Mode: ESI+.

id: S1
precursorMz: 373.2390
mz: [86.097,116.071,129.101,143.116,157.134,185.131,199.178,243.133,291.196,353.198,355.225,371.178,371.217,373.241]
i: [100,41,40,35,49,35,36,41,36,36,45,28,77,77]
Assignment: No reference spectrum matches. Formula: undetermined. Fragments with one fitting formula: 116.071 C5H10NO2+. RT = 163 s

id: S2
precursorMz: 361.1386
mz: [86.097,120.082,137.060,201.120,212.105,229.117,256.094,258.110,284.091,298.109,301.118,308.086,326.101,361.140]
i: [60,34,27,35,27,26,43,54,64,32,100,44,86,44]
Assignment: Best ion formula, uncertain: C18H21N2O6+. RT = 165 s

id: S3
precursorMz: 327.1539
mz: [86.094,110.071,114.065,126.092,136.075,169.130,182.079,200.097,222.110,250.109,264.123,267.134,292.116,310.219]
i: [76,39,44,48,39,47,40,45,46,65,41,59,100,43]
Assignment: Ion formula C15H23N2O6+; adduct and structure open. This scan alone may not settle the call. RT = 165 s

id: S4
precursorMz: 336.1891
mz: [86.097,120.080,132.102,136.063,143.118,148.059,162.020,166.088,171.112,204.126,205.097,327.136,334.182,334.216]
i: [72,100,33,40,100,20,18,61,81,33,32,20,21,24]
label: [null,"C8H10N+","C6H14NO2+","C7H8N2O+•","C7H15N2O+ (loss of C10H11NO3)",null,null,null,"C8H15N2O2+ (loss of C9H11NO2)","C12H16N2O+•","C11H13N2O2+ (loss of C6H13NO2)",null,null,null]
Assignment: Ion C17H26N3O4+, likely [M+H]+ of C17H25N3O4; structure open. This scan alone may not settle the call. RT = 166 s.
Chance of each structure for C17H25N3O4 [M+H]+: Phe-Gly-Leu, CC(C)CC(NC(=O)CNC(=O)C(N)Cc1ccccc1)C(=O)O, p=14%; Gly-Phe-Leu, CC(C)CC(NC(=O)C(Cc1ccccc1)NC(=O)CN)C(=O)O, p=10%; Leu-Gly-Phe, CC(C)CC(N)C(=O)NCC(=O)NC(Cc1ccccc1)C(=O)O, p=5%; Gly-Phe-Ile, CCC(C)C(NC(=O)C(Cc1ccccc1)NC(=O)CN)C(=O)O, p=4%; Phe-Gly-Ile, CCC(C)C(NC(=O)CNC(=O)C(N)Cc1ccccc1)C(=O)O, p=4%; other, p=63%

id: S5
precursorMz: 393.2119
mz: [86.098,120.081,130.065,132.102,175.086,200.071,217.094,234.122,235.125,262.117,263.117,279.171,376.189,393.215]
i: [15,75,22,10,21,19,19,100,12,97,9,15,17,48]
label: [null,"C8H10N+","C9H8N+","C6H14NO2+","C10H11N2O+","C12H10NO2+ (loss of C7H19N3O3)",null,"C12H16N3O2+ (loss of C7H13NO3)",null,"C13H16N3O3+ (loss of C6H13NO2)","C17H15N2O+ (loss of C2H14N2O4)","C15H23N2O3+ (loss of C4H6N2O2)",null,"C19H29N4O5+ precursor"]
Assignment: Ion C19H29N4O5+, likely [M+H]+ of C19H28N4O5; structure open. RT = 167 s.
Chance of each structure for C19H28N4O5 [M+H]+: Asn-Phe-Leu, CC(C)CC(NC(=O)C(Cc1ccccc1)NC(=O)C(N)CC(N)=O)C(=O)O, p=19%; Asn-Phe-Ile, CCC(C)C(NC(=O)C(Cc1ccccc1)NC(=O)C(N)CC(N)=O)C(=O)O, p=3%; other, p=78%

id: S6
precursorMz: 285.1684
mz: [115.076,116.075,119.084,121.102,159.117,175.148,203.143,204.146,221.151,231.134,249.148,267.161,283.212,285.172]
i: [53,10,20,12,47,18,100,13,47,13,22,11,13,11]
label: ["C6H11O2+ (loss of C9H14O3)",null,"C9H11+ (loss of C6H14O5)",null,"C12H15+ (loss of C3H10O5)","C13H19+ (loss of C2H6O5)","C14H19O+ (loss of CH6O4)",null,null,null,"C15H21O3+ (loss of 2 H2O)",null,null,"C15H25O5+ precursor"]
Assignment: Ion C15H25O5+, likely [M+H]+ of C15H24O5; structure open. This scan alone may not settle the call. RT = 167 s

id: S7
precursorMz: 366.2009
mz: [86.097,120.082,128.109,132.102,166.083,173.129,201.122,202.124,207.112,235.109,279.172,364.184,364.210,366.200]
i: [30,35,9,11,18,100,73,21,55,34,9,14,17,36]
label: ["C5H12N+",null,null,"C6H14NO2+",null,"C8H17N2O2+ (loss of C10H11NO3)","C9H17N2O3+ (loss of C9H11NO2)",null,"C11H15N2O2+ (loss of C7H13NO3)","C15H13N3+•",null,null,null,"C18H28N3O5+ precursor"]
Assignment: Ion C18H28N3O5+, likely [M+H]+ of C18H27N3O5; structure open. RT = 170 s.
Chance of each structure for C18H27N3O5 [M+H]+: Ser-Leu-Phe, CC(C)CC(NC(=O)C(N)CO)C(=O)NC(Cc1ccccc1)C(=O)O, p=14%; Leu-Ser-Phe, CC(C)CC(N)C(=O)NC(CO)C(=O)NC(Cc1ccccc1)C(=O)O, p=13%; Ser-Ile-Phe, CCC(C)C(NC(=O)C(N)CO)C(=O)NC(Cc1ccccc1)C(=O)O, p=7%; Ser-Phe-Leu, CC(C)CC(NC(=O)C(Cc1ccccc1)NC(=O)C(N)CO)C(=O)O, p=7%; other, p=59%

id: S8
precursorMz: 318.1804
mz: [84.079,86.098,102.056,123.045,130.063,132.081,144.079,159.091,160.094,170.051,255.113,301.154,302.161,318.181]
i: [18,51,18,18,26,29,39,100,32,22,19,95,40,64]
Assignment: Ion C17H24N3O3+, likely [M+H]+ of C17H23N3O3; structure open. RT = 171 s

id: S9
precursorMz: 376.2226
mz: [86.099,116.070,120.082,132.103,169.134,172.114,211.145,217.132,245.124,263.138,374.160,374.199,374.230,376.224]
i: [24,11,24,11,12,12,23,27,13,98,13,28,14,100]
label: [null,"C5H10NO2+",null,"C6H14NO2+","C9H17N2O+",null,"C11H19N2O2+ (loss of C9H11NO2)","C13H17N2O+ (loss of C7H13NO3)",null,"C14H19N2O3+ (loss of C6H11NO)",null,null,null,"C20H30N3O4+ precursor"]
Assignment: Ion C20H30N3O4+, likely [M+H]+ of C20H29N3O4; structure open. RT = 171 s.
Chance of each structure for C20H29N3O4 [M+H]+: Ile-Pro-Phe, CCC(C)C(N)C(=O)N1CCCC1C(=O)NC(Cc1ccccc1)C(=O)O, p=20%; CC(C)CC(N)C(=O)N1CCC(C(=O)NC(C(=O)O)c2ccccc2)CC1, p=12%; Ile-Phe-Pro, CCC(C)C(N)C(=O)NC(Cc1ccccc1)C(=O)N1CCCC1C(=O)O, p=11%; Leu-Pro-Phe, CC(C)CC(N)C(=O)N1CCCC1C(=O)NC(Cc1ccccc1)C(=O)O, p=9%; Leu-Phe-Pro, CC(C)CC(N)C(=O)NC(Cc1ccccc1)C(=O)N1CCCC1C(=O)O, p=6%; other, p=42%

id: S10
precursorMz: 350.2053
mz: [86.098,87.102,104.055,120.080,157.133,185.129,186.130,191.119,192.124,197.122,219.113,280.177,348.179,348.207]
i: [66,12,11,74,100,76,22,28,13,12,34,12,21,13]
label: [null,null,null,"C8H10N+","C8H17N2O+ (loss of C10H11NO3)","C9H17N2O2+ (loss of C9H11NO2)",null,"C11H15N2O+ (loss of C7H13NO3)",null,null,"C12H15N2O2+ (loss of C6H13NO2)","C15H24N2O3+•",null,null]
Assignment: Ion C18H28N3O4+, likely [M+H]+ of C18H27N3O4; structure open. RT = 172 s.
Chance of each structure for C18H27N3O4 [M+H]+: Leu-Ala-Phe, CC(C)CC(N)C(=O)NC(C)C(=O)NC(Cc1ccccc1)C(=O)O, p=10%; Ala-Leu-Phe, CC(C)CC(NC(=O)C(C)N)C(=O)NC(Cc1ccccc1)C(=O)O, p=9%; Ala-Ile-Phe, CCC(C)C(NC(=O)C(C)N)C(=O)NC(Cc1ccccc1)C(=O)O, p=7%; Ile-Ala-Phe, CCC(C)C(N)C(=O)NC(C)C(=O)NC(Cc1ccccc1)C(=O)O, p=7%; other, p=67%

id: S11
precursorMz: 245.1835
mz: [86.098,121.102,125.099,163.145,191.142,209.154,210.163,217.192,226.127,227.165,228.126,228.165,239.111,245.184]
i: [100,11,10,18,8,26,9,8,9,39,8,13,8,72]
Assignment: Ion formula C12H25N2O3+; adduct and structure open. This scan alone may not settle the call. RT = 173 s

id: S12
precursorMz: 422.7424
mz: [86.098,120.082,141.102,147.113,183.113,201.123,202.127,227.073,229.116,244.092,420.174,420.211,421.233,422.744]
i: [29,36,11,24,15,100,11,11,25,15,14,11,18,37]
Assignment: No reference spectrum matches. Formula: undetermined. Fragments with one fitting formula: 147.113 C6H15N2O2+, 141.102 C7H13N2O+. RT = 174 s

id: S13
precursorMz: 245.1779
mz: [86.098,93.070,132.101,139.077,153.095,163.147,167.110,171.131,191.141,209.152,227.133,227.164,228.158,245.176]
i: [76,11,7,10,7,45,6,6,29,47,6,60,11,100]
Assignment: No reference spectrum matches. Formula: undetermined. RT = 174 s

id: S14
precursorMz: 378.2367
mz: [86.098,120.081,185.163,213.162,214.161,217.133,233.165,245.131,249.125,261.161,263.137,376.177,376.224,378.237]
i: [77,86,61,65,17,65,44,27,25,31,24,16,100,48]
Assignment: Best ion formula, uncertain: C20H32N3O4+. RT = 177 s

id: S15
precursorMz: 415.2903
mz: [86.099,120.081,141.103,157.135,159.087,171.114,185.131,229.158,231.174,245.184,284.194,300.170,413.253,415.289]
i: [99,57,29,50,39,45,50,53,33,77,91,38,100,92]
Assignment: Best ion formula, uncertain: C20H39N4O5+. This scan alone may not settle the call. Some main peaks are unassigned, so the spectrum may be mixed. RT = 177 s

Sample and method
Organism or sample type: Mus musculus
MS platform: maXis
Preparation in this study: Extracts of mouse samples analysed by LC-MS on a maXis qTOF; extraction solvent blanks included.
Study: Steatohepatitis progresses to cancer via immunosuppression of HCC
Keywords: HCC, NAFLD, NASH
